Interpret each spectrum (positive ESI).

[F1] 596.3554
(184.0733,1000) (C5H15NO4P+)
(104.1069,407) (C5H14NO+)
(578.3460,147) (C28H53NO9P+)
(596.3553,110) (precursor)
(560.3360,85) (C28H51NO8P+)
(86.0964,62) (C5H12N+)
(60.0812,16)
(380.0787,14)
(575.1609,13)
(470.8341,12)
(267.9214,12)
(171.2165,12)
(185.0302,12)
(58.0655,11)
Interpretation: Probably PC 20:1;O2, C28H54NO10P, as [M+H]+. (p = 0.79). Retention 691 s.

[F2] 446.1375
(446.1378,1000) (precursor)
(311.0844,611) (C17H15N2O2S+)
(271.0532,610) (C14H11N2O2S+)
(285.0690,317) (C15H13N2O2S+)
(132.0655,300) (C5H10NO3+)
(402.1123,297) (C19H20N3O5S+)
(259.0532,169) (C13H11N2O2S+)
(283.0533,169) (C15H11N2O2S+)
(86.0601,115) (C4H8NO+)
(242.0269,77) (C13H8NO2S+)
(145.0734,75)
(184.0725,65)
(188.0914,49) (C8H14NO4+)
(260.0366,44) (C13H10NO3S+)
(171.0892,41)
(271.0811,40)
(428.1289,25) (C21H22N3O5S+)
(309.0553,24)
Interpretation: Best ion formula, uncertain: C21H24N3O6S+. (p = 0.51). Retention 693 s.

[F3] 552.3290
(552.3292,1000) (precursor)
(184.0733,226) (C5H15NO4P+)
(86.0964,183) (C5H12N+)
(104.1069,64) (C5H14NO+)
(375.1575,18)
(383.2814,15)
(123.9988,13)
Interpretation: A weak lead: LPC 18:2;O2, C26H50NO9P, [M+H]+. (p = 0.88). Retention 693 s.

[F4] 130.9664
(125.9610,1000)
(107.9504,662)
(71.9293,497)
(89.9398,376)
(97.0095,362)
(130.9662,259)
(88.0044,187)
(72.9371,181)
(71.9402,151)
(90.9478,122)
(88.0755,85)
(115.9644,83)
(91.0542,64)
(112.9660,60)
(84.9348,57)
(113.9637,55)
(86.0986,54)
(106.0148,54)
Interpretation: Reads as inorganic or metal-containing ion. (p = 0.80). Retention 696 s.

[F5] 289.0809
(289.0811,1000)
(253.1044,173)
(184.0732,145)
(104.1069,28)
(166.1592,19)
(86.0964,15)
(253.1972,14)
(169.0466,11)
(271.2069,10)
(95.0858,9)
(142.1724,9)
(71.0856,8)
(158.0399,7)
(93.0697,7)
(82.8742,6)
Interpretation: Precursor loses HCl to 253.1044. Small ions: 104.1069 C5H14NO+, 95.0858 C7H11+, 86.0964 C5H12N+. Often a marker: 104.1069 (choline); isomers are possible. No formula scored well. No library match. Retention 700 s.

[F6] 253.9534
(253.9535,1000) (precursor)
(211.9430,524) (C6H5Cl3NO+)
(176.9741,322) (C6H5Cl2NO+•)
(175.9664,55) (C6H4Cl2NO+)
(243.7458,16)
(136.9130,14)
(210.1147,14)
(69.9822,13)
(80.9861,12)
Interpretation: Ion C8H7Cl3NO2+, likely [M+H]+ of C8H6Cl3NO2; structure open. (p = 0.89). Retention 713 s.

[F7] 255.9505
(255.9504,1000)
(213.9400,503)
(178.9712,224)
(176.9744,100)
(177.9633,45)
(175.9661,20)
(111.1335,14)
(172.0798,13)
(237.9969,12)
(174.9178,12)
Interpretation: Reads as inorganic or metal-containing ion. (p = 0.80). Retention 713 s.

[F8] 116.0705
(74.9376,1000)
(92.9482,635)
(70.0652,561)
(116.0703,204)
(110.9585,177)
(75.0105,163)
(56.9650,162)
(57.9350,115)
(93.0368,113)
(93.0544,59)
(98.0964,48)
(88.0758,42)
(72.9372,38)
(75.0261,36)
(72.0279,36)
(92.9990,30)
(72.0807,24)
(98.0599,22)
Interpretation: Composition C5H10NO2+; not identified further. Some main peaks are unassigned, so the spectrum may be mixed. Retention 721 s.

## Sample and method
Species: Homo sapiens
Method: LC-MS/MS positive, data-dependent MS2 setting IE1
Material: plasma
Project: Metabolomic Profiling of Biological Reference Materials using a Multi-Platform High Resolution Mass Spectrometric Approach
